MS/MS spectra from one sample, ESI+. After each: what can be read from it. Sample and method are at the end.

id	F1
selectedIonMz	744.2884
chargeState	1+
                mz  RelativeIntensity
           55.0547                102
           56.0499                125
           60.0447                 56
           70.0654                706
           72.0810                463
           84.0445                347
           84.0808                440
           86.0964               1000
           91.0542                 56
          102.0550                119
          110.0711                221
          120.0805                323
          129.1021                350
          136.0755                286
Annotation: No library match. No formula scored well. Small ions: 136.0755 C8H10NO+, 129.1021 C6H13N2O+, 120.0805 C8H10N+, 110.0711 C5H8N3+, 102.0550 C4H8NO2+, 91.0542 C7H7+, 86.0964 C5H12N+, 84.0808 C5H10N+, 84.0445 C4H6NO+, 72.0810 C4H10N+, 70.0654 C4H8N+, 60.0447 C2H6NO+, 56.0499 C3H6N+, 55.0547 C4H7+. Commonly read as 136.0755 (tyrosine immonium), 120.0805 (phenylalanine immonium), 110.0711 (histidine immonium), though other structures fit. RT 279 s.

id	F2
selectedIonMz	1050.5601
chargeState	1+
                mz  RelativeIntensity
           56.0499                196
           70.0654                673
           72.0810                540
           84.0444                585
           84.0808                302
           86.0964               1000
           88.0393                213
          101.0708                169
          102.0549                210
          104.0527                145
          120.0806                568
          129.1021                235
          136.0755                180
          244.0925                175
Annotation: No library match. No formula scored well. Small ions: 136.0755 C8H10NO+, 129.1021 C6H13N2O+, 120.0806 C8H10N+, 102.0549 C4H8NO2+, 101.0708 C4H9N2O+, 88.0393 C3H6NO2+, 86.0964 C5H12N+, 84.0808 C5H10N+, 84.0444 C4H6NO+, 72.0810 C4H10N+, 70.0654 C4H8N+, 56.0499 C3H6N+. Commonly read as 136.0755 (tyrosine immonium), 120.0806 (phenylalanine immonium), 86.0964 (leucine or isoleucine immonium), though other structures fit. RT 290 s.

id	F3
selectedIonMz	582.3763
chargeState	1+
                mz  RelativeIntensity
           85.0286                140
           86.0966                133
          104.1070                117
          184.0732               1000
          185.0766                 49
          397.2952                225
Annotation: Likely formula C28H56NO9P ([M+H]+, ion C28H57NO9P+). RT 383 s.
Peaks:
m/z 85.0286 C4H5O2+
m/z 86.0966 C5H12N+
m/z 104.1070 C5H14NO+
m/z 184.0732 C5H15NO4P+
m/z 397.2952 C23H41O5+

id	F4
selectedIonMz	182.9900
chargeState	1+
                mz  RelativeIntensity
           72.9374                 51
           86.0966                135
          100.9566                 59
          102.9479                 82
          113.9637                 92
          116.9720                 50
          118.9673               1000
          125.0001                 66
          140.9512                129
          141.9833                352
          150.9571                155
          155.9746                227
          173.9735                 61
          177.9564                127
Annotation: Reads as inorganic or metal-containing ion. RT 462 s.

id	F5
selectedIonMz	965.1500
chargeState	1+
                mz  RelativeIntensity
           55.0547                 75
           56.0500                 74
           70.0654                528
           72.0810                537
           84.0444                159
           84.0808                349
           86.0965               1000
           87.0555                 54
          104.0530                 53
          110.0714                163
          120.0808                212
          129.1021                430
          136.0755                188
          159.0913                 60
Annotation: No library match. No formula scored well. Small ions: 159.0913 C10H11N2+, 136.0755 C8H10NO+, 129.1021 C6H13N2O+, 120.0808 C8H10N+, 110.0714 C5H8N3+, 87.0555 C3H7N2O+, 86.0965 C5H12N+, 84.0808 C5H10N+, 84.0444 C4H6NO+, 72.0810 C4H10N+, 70.0654 C4H8N+, 56.0500 C3H6N+, 55.0547 C4H7+. Commonly read as 136.0755 (tyrosine immonium), 120.0808 (phenylalanine immonium), 110.0714 (histidine immonium), though other structures fit. RT 353 s.

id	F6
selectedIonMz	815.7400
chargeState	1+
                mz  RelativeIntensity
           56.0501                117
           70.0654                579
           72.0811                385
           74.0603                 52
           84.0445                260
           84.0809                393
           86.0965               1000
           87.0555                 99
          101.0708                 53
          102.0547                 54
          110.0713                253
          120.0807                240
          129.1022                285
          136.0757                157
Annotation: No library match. No formula scored well. Small ions: 136.0757 C8H10NO+, 129.1022 C6H13N2O+, 120.0807 C8H10N+, 110.0713 C5H8N3+, 102.0547 C4H8NO2+, 101.0708 C4H9N2O+, 87.0555 C3H7N2O+, 86.0965 C5H12N+, 84.0809 C5H10N+, 84.0445 C4H6NO+, 74.0603 C3H8NO+, 72.0811 C4H10N+, 70.0654 C4H8N+, 56.0501 C3H6N+. Commonly read as 136.0757 (tyrosine immonium), 120.0807 (phenylalanine immonium), 110.0713 (histidine immonium), though other structures fit. RT 316 s.

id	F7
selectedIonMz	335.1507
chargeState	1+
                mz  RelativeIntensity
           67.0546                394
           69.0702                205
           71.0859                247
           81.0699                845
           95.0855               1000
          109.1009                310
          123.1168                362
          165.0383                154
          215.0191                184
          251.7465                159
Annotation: Likely nickel adduct ion: NiC16H27N3O+. A better scan would help confirm this. RT 451 s.

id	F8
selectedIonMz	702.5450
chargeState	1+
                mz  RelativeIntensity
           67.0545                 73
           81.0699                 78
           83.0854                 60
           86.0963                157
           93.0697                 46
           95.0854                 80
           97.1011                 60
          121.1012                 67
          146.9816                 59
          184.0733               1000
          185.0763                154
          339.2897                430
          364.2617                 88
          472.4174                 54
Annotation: Likely the lipid PE O-34:2 (C39H76NO7P, [M+H]+). RT 472 s.
Peaks:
m/z 67.0545 C5H7+
m/z 81.0699 C6H9+
m/z 83.0854 C6H11+
m/z 86.0963 C5H12N+
m/z 93.0697 C7H9+
m/z 95.0854 C7H11+
m/z 97.1011 C7H13+
m/z 121.1012 C9H13+
m/z 184.0733 C5H15NO4P+
m/z 339.2897 C21H39O3+
m/z 364.2617 C18H39NO4P+

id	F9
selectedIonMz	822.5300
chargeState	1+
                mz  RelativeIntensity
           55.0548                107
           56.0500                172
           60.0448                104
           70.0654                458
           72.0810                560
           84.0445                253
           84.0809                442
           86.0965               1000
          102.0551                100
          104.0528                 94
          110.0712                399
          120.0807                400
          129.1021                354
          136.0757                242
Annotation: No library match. No formula scored well. Small ions: 136.0757 C8H10NO+, 129.1021 C6H13N2O+, 120.0807 C8H10N+, 110.0712 C5H8N3+, 102.0551 C4H8NO2+, 86.0965 C5H12N+, 84.0809 C5H10N+, 84.0445 C4H6NO+, 72.0810 C4H10N+, 70.0654 C4H8N+, 60.0448 C2H6NO+, 56.0500 C3H6N+, 55.0548 C4H7+. Commonly read as 136.0757 (tyrosine immonium), 120.0807 (phenylalanine immonium), 110.0712 (histidine immonium), though other structures fit. RT 284 s.

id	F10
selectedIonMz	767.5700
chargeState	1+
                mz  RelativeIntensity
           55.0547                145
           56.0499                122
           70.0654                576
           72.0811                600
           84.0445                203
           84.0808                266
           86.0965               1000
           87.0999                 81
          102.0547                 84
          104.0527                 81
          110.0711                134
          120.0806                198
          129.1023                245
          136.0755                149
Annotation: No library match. No formula scored well. Small ions: 136.0755 C8H10NO+, 129.1023 C6H13N2O+, 120.0806 C8H10N+, 110.0711 C5H8N3+, 102.0547 C4H8NO2+, 86.0965 C5H12N+, 84.0808 C5H10N+, 84.0445 C4H6NO+, 72.0811 C4H10N+, 70.0654 C4H8N+, 56.0499 C3H6N+, 55.0547 C4H7+. Commonly read as 120.0806 (phenylalanine immonium), 84.0808 (lysine or pipecolate immonium), 84.0445 (glutamate or glutamine fragment), though other structures fit. RT 332 s.

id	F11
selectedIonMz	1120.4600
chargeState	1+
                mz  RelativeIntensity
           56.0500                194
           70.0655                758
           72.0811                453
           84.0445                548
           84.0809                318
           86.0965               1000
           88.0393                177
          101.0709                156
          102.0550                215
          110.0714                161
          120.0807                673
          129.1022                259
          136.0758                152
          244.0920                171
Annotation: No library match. No formula scored well. Small ions: 136.0758 C8H10NO+, 129.1022 C6H13N2O+, 120.0807 C8H10N+, 110.0714 C5H8N3+, 102.0550 C4H8NO2+, 101.0709 C4H9N2O+, 88.0393 C3H6NO2+, 86.0965 C5H12N+, 84.0809 C5H10N+, 84.0445 C4H6NO+, 72.0811 C4H10N+, 70.0655 C4H8N+, 56.0500 C3H6N+. Commonly read as 136.0758 (tyrosine immonium), 120.0807 (phenylalanine immonium), 110.0714 (histidine immonium), though other structures fit. RT 294 s.

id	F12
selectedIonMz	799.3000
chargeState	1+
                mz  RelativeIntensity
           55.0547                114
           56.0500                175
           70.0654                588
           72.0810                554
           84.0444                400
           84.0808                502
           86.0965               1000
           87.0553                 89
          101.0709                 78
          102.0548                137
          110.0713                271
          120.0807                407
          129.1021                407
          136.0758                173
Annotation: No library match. No formula scored well. Small ions: 136.0758 C8H10NO+, 129.1021 C6H13N2O+, 120.0807 C8H10N+, 110.0713 C5H8N3+, 102.0548 C4H8NO2+, 101.0709 C4H9N2O+, 87.0553 C3H7N2O+, 86.0965 C5H12N+, 84.0808 C5H10N+, 84.0444 C4H6NO+, 72.0810 C4H10N+, 70.0654 C4H8N+, 56.0500 C3H6N+, 55.0547 C4H7+. Commonly read as 136.0758 (tyrosine immonium), 120.0807 (phenylalanine immonium), 110.0713 (histidine immonium), though other structures fit. RT 284 s.

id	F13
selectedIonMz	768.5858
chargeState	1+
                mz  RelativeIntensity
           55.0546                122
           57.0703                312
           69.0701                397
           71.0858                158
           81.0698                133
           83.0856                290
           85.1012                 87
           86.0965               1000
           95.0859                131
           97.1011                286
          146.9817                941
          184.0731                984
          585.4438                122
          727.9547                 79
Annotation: Ion formula probably C42H84NNaO7P+. RT 502 s.
Peaks:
m/z 55.0546 C4H7+
m/z 57.0703 C4H9+
m/z 69.0701 C5H9+
m/z 71.0858 C5H11+
m/z 81.0698 C6H9+
m/z 83.0856 C6H11+
m/z 85.1012 C6H13+
m/z 86.0965 C5H12N+
m/z 95.0859 C7H11+
m/z 97.1011 C7H13+
m/z 146.9817 C2H5NaO4P+

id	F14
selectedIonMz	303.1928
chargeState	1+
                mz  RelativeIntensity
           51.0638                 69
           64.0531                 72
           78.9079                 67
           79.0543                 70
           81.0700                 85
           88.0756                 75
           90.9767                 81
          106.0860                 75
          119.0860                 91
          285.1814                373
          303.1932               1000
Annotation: A weak lead: FA 17:3;O, C17H28O3, [M+Na]+. A better scan would help confirm this. RT 347 s.
Peaks:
m/z 79.0543 C6H7+
m/z 81.0700 C6H9+
m/z 119.0860 C9H11+
m/z 285.1814 C17H26NaO2+
m/z 303.1932 precursor

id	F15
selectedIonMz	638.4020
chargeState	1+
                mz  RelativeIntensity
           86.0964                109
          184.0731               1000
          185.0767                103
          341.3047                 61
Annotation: A weak lead: PC 23:1;O2, C31H60NO10P, [M+H]+. RT 424 s.
Peaks:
m/z 86.0964 C5H12N+
m/z 184.0731 C5H15NO4P+
m/z 341.3047 C21H41O3+

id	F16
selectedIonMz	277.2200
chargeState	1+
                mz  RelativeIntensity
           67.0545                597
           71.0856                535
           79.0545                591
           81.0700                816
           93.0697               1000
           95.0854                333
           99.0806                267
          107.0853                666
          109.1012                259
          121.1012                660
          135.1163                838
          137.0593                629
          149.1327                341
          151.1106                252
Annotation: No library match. No formula scored well. Small ions: 71.0856 C5H11+, 67.0545 C5H7+. RT 301 s.

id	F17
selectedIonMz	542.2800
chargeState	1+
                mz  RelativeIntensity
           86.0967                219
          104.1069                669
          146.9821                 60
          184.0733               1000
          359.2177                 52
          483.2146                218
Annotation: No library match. No formula scored well. Small ions: 104.1069 C5H14NO+, 86.0967 C5H12N+. Commonly read as 104.1069 (choline), though other structures fit. RT 298 s.

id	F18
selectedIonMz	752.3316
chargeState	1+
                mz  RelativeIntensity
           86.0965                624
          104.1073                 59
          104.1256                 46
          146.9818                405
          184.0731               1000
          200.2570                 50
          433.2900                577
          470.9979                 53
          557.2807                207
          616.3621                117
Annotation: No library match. No formula scored well. Small ions: 104.1073 C5H14NO+, 86.0965 C5H12N+. RT 398 s.

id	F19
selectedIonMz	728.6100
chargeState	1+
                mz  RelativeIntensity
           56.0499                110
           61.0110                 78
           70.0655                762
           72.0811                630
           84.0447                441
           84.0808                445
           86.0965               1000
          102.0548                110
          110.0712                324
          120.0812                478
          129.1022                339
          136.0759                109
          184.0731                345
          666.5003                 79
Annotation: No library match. No formula scored well. Small ions: 136.0759 C8H10NO+, 129.1022 C6H13N2O+, 120.0812 C8H10N+, 110.0712 C5H8N3+, 102.0548 C4H8NO2+, 86.0965 C5H12N+, 84.0808 C5H10N+, 84.0447 C4H6NO+, 72.0811 C4H10N+, 70.0655 C4H8N+, 56.0499 C3H6N+. Commonly read as 120.0812 (phenylalanine immonium), 110.0712 (histidine immonium), 84.0808 (lysine or pipecolate immonium), though other structures fit. RT 316 s.

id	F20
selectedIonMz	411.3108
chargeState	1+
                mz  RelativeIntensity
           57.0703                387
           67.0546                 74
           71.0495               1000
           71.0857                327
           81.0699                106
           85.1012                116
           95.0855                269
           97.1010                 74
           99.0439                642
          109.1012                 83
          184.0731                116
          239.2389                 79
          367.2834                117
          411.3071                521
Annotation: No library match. Tentative formulas, best first: C24H43O5+ (score 0.67, explains 87%). The first would be C24H42O5 as [M+H]+. Assuming C24H43O5+: main product ions: 367.2834 C22H39O4+, 109.1012 C8H13+, 99.0439 C5H7O2+, 97.1010 C7H13+, 95.0855 C7H11+, 85.1012 C6H13+, 81.0699 C6H9+, 71.0857 C5H11+, 71.0495 C4H7O+, 67.0546 C5H7+, 57.0703 C4H9+. RT 382 s.

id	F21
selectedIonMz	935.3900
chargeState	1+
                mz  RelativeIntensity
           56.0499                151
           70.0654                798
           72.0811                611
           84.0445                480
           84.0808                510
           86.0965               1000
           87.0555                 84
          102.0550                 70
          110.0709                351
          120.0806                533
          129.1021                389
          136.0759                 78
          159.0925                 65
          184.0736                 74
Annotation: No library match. No formula scored well. Small ions: 136.0759 C8H10NO+, 129.1021 C6H13N2O+, 120.0806 C8H10N+, 110.0709 C5H8N3+, 102.0550 C4H8NO2+, 87.0555 C3H7N2O+, 86.0965 C5H12N+, 84.0808 C5H10N+, 84.0445 C4H6NO+, 72.0811 C4H10N+, 70.0654 C4H8N+, 56.0499 C3H6N+. Commonly read as 120.0806 (phenylalanine immonium), 110.0709 (histidine immonium), 84.0808 (lysine or pipecolate immonium), though other structures fit. RT 318 s.

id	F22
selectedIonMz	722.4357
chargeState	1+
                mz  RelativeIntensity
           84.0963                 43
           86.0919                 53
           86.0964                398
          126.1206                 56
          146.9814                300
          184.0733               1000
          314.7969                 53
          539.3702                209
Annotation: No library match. Tentative formulas, best first: C37H66NNaO9P+ (score 0.16, explains 74%). Small ions: 86.0964 C5H12N+. RT 452 s.

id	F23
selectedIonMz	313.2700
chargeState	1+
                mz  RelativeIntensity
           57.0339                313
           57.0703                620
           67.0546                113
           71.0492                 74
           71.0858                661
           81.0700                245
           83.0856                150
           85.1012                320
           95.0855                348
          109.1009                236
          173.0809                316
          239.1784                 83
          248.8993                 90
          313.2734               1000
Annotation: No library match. No formula scored well. Small ions: 109.1009 C8H13+, 95.0855 C7H11+, 85.1012 C6H13+, 83.0856 C6H11+, 81.0700 C6H9+, 71.0858 C5H11+, 71.0492 C4H7O+, 67.0546 C5H7+, 57.0703 C4H9+, 57.0339 C3H5O+. RT 357 s.

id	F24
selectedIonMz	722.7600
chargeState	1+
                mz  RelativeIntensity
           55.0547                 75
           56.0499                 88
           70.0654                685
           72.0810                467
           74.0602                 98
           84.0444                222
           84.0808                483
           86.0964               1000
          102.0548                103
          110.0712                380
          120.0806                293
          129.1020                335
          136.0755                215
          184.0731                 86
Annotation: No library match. No formula scored well. Small ions: 136.0755 C8H10NO+, 129.1020 C6H13N2O+, 120.0806 C8H10N+, 110.0712 C5H8N3+, 102.0548 C4H8NO2+, 86.0964 C5H12N+, 84.0808 C5H10N+, 84.0444 C4H6NO+, 74.0602 C3H8NO+, 72.0810 C4H10N+, 70.0654 C4H8N+, 56.0499 C3H6N+, 55.0547 C4H7+. Commonly read as 136.0755 (tyrosine immonium), 120.0806 (phenylalanine immonium), 110.0712 (histidine immonium), though other structures fit. RT 275 s.

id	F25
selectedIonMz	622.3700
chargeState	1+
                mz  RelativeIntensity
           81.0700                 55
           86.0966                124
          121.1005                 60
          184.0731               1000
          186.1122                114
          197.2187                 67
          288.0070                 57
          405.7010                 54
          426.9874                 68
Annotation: A weak lead: PC 22:2;O2, C30H56NO10P, [M+H]+. RT 387 s.
Peaks:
m/z 81.0700 C6H9+
m/z 86.0966 C5H12N+
m/z 121.1005 C9H13+
m/z 184.0731 C5H15NO4P+
m/z 186.1122 C9H16NO3+

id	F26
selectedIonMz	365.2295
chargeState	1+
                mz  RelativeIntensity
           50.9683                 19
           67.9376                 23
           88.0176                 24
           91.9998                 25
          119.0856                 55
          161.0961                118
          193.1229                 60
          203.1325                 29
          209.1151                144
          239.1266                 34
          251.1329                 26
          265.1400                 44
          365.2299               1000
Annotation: Ion formula probably C19H34NaO5+. RT 375 s.
Peaks:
m/z 119.0856 C9H11+
m/z 161.0961 C11H13O+
m/z 193.1229 C12H17O2+
m/z 209.1151 C10H18NaO3+
m/z 265.1400 C13H22NaO4+
m/z 365.2299 precursor

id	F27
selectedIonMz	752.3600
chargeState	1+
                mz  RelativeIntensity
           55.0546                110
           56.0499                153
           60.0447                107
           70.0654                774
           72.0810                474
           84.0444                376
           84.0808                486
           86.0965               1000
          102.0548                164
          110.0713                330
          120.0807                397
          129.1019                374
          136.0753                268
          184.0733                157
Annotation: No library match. No formula scored well. Small ions: 129.1019 C6H13N2O+, 120.0807 C8H10N+, 110.0713 C5H8N3+, 102.0548 C4H8NO2+, 86.0965 C5H12N+, 84.0808 C5H10N+, 84.0444 C4H6NO+, 72.0810 C4H10N+, 70.0654 C4H8N+, 60.0447 C2H6NO+, 56.0499 C3H6N+, 55.0546 C4H7+. Commonly read as 120.0807 (phenylalanine immonium), 110.0713 (histidine immonium), 84.0808 (lysine or pipecolate immonium), though other structures fit. RT 279 s.

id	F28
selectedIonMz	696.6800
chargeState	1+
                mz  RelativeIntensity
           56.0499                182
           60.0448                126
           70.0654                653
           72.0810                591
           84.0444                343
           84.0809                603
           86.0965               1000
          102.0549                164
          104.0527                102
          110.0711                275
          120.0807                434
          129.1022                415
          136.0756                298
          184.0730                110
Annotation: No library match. No formula scored well. Small ions: 136.0756 C8H10NO+, 129.1022 C6H13N2O+, 120.0807 C8H10N+, 110.0711 C5H8N3+, 102.0549 C4H8NO2+, 86.0965 C5H12N+, 84.0809 C5H10N+, 84.0444 C4H6NO+, 72.0810 C4H10N+, 70.0654 C4H8N+, 60.0448 C2H6NO+, 56.0499 C3H6N+. Commonly read as 136.0756 (tyrosine immonium), 120.0807 (phenylalanine immonium), 110.0711 (histidine immonium), though other structures fit. RT 282 s.

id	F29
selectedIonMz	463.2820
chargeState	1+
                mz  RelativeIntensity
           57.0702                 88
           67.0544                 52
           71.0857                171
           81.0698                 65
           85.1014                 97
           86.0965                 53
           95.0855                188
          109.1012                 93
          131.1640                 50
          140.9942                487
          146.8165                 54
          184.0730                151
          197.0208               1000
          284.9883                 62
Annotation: Ion formula probably C23H44O7P+. Another ion of the same compound would help confirm this. RT 435 s.
Peaks:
m/z 57.0702 C4H9+
m/z 67.0544 C5H7+
m/z 71.0857 C5H11+
m/z 81.0698 C6H9+
m/z 85.1014 C6H13+
m/z 95.0855 C7H11+
m/z 109.1012 C8H13+
m/z 140.9942 C2H6O5P+
m/z 184.0730 C9H12O4+•
m/z 197.0208 C5H10O6P+

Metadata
Species: Mus musculus
Instrument: Q Exactive
Preparation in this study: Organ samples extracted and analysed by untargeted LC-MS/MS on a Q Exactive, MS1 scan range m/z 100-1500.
Sample: sex: female; material: thymus
Dataset: ABX 3D Mouse Plates 22-28
Keywords: 3DMouse
